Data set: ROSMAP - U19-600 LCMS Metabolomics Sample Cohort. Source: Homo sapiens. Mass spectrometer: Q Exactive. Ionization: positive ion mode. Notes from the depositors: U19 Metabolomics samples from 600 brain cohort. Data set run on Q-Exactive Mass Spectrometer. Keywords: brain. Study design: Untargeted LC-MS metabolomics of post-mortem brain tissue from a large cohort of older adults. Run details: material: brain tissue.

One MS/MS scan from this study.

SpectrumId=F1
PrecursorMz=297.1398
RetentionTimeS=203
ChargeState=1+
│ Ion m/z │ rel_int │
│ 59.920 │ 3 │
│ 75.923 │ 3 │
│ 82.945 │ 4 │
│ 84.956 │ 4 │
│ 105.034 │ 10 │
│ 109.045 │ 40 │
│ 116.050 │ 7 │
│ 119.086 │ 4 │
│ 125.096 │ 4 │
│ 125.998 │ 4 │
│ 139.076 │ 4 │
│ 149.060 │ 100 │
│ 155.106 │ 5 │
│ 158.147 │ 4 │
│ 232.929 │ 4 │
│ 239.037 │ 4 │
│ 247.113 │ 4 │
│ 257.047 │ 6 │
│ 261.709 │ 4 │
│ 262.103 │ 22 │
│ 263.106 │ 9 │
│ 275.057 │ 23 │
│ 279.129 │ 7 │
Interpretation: Ion formula probably C18H18FN2O+. Much of the strong signal is not assigned to this ion.
